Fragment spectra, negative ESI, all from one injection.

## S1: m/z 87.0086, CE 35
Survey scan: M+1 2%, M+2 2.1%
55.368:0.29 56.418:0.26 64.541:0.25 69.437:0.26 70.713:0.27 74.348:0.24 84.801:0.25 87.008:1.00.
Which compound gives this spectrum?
Ion formula C3H3O3-; adduct and structure open. May be an in-source fragment. Some main peaks are unassigned, so the spectrum may be mixed. Elutes at 7.3 min.

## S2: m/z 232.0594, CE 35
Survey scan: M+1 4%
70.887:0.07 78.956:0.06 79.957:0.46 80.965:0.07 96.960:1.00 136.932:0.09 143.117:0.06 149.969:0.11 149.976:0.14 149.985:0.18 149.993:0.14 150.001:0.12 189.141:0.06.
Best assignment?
Reads as inorganic or metal-containing ion. Confidence 0.80. Elutes at 7.4 min.

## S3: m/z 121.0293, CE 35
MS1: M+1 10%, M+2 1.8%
75.009:0.13 92.026:0.34 [C6H4O-•] 93.034:0.05 [C6H5O- (CO lost)] 104.966:0.03 121.029:1.00 [precursor].
Annotation?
[M-H]- of C7H6O2; a weak lead is 4-hydroxybenzaldehyde, O=Cc1ccc(O)cc1 or something close to it. Class: Organooxygen compounds. Confidence 0.64. Elutes at 7.4 min.
Structure candidates for C7H6O2 [M-H]-, most likely first: 4-hydroxybenzaldehyde, O=Cc1ccc(O)cc1 50%; 3-Hydroxybenzaldehyde, O=Cc1cccc(O)c1 18%; 3-(hydroxymethylidene)cyclopenta-1,4-diene-1-carbaldehyde, O=CC1=CC(=CO)C=C1 4%; something else 28%

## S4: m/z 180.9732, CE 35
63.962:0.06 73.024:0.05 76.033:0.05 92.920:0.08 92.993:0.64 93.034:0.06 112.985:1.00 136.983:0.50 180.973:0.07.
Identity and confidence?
Reads as inorganic or metal-containing ion. Confidence 0.80. The spectrum may be mixed. Elutes at 7.4 min.

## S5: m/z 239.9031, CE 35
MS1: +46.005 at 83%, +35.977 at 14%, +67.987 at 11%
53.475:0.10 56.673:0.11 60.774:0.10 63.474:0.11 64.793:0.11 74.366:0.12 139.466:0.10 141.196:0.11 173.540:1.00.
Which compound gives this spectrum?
Probably not a sample metabolite as such: iron adduct ion, FeC3H4O7S-. This scan alone may not settle the call. Confidence 0.70. Elutes at 7.4 min.

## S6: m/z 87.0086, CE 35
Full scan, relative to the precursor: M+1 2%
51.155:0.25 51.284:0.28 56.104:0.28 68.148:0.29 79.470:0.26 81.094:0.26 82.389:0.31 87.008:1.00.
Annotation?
Ion formula C3H3O3-; adduct and structure open. May be an in-source fragment. Some main peaks are unassigned, so the spectrum may be mixed. Elutes at 7.4 min.

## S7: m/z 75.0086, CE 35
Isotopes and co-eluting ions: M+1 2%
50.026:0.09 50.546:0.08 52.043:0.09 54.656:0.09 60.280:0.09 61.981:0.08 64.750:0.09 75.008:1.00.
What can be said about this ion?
Ion formula C2H3O3-; adduct and structure open. This scan alone may not settle the call. Elutes at 7.4 min.

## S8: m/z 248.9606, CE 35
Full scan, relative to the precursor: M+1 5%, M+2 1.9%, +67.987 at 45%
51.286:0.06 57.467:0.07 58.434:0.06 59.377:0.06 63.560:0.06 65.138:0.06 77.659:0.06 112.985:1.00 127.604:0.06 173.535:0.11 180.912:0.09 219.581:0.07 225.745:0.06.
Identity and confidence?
Reads as inorganic or metal-containing ion. This scan alone may not settle the call. Confidence 0.78. Elutes at 7.4 min.

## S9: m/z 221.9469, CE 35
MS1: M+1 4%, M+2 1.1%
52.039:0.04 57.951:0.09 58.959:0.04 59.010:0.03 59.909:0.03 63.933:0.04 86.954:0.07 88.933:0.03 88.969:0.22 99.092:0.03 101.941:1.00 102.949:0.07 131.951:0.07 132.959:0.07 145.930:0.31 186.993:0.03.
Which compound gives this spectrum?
Reads as inorganic or metal-containing ion. Confidence 0.80. Elutes at 7.5 min.

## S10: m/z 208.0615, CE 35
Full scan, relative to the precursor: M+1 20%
59.014:0.23 [C2H3O2-] 63.007:0.17 73.946:0.49 74.954:0.16 80.050:0.19 [C5H6N-] 80.101:0.13 87.925:0.20 93.096:0.13 100.961:0.13 101.941:1.00 107.037:0.36 [C6H5NO-•] 108.045:0.57 [C6H6NO-] 117.936:0.30 121.053:0.26 [C7H7NO-•] 124.067:0.13 131.037:0.16 [C8H5NO-•] 134.061:0.17 [C8H8NO- (C2H2O3 lost)] 136.040:0.27 [C7H6NO2- (C3H4O2 lost)] 136.077:0.32 [C8H10NO- (C2O3 lost)] 145.930:0.18 146.061:0.44 [C9H8NO- (CH2O3 lost)] 152.072:0.14 [C8H10NO2- (C2O2 lost)] 153.102:0.14 164.072:0.43 [C9H10NO2- (CO2 lost)] 180.066:0.31 [C9H10NO3- (CO lost)] 208.061:0.63 [precursor].
Identity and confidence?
Ion formula probably C10H10NO4-. Confidence 0.89. Elutes at 7.5 min.

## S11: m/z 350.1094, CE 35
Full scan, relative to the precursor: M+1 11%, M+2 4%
56.932:0.03 87.008:1.00 [C3H3O3-] 98.061:0.13 [C5H8NO-] 128.948:0.04 160.028:0.03 166.907:0.03 170.046:0.07 [C7H8NO4-] 177.165:0.04 257.895:0.06 264.225:0.04 266.294:0.04 275.905:0.04 280.730:0.04 318.661:0.04 335.075:0.04.
What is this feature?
C13H20NO10-; most likely C13H21NO10 as [M-H]-. No structure assigned. This scan alone may not settle the call. Confidence 0.86. Elutes at 7.5 min.
Structure candidates for C13H21NO10 [M-H]-, most likely first: N-Acetyl-9-O-acetylneuraminic acid, CC(=O)NC1C(O)CC(O)(C(=O)O)OC1C(O)C(O)COC(C)=O 35%; 7-O-Acetyl-N-acetylneuraminic acid, CC(=O)NC1C(O)CC(O)(C(=O)O)OC1C(OC(C)=O)C(O)CO 10%; CC(=O)NC1C(OC(C)=O)CC(O)(C(=O)O)OC1C(O)C(O)CO 6%; something else 49%

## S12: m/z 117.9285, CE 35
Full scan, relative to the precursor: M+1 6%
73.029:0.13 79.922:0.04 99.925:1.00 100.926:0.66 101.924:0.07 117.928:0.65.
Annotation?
Reads as inorganic or metal-containing ion. Confidence 0.80. Elutes at 7.5 min.

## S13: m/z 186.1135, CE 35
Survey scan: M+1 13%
56.943:0.13 98.032:0.14 117.928:0.34 125.097:1.00 [C8H13O- (CH3NO2 lost)] 142.087:0.28 [C7H12NO2- (C2H4O lost)] 166.897:0.14 186.113:0.90 [precursor].
Identity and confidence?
Ion formula probably C9H16NO3-. Confidence 0.75. Elutes at 7.5 min.

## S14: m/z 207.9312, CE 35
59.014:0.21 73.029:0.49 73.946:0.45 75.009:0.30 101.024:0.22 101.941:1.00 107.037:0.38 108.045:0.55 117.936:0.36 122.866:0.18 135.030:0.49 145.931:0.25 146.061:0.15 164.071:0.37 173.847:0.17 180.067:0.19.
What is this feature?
Reads as inorganic or metal-containing ion. This scan alone may not settle the call. Confidence 0.78. The spectrum may be mixed. Elutes at 7.5 min.

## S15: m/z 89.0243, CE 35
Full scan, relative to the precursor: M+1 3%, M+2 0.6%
71.014:0.03 [C3H3O2- (H2O lost)] 87.008:0.02 89.024:1.00 [precursor].
Which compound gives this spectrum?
C3H5O3-; most likely C3H6O3 as [M-H]-. No structure assigned. Confidence 0.97. Elutes at 7.5 min.
Structure candidates for C3H6O3 [M-H]-, most likely first: Lactic acid, CC(O)C(=O)O 49%; Dihydroxyacetone, O=C(CO)CO 8%; something else 43%

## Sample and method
Organism or sample type: Homo sapiens
MS platform: Thermo Fusion Tribrid Orbitrap
Run details: material: colon biopsy; clinical group: ulcerative colitis; treatment: before FMT-AID; sample source: Biopsy; chromatography: Reversed phase; ACQUITY UPLC CSH C18 (100 x 1 mm, 1.7 um); factor: Pre-FMT
Study: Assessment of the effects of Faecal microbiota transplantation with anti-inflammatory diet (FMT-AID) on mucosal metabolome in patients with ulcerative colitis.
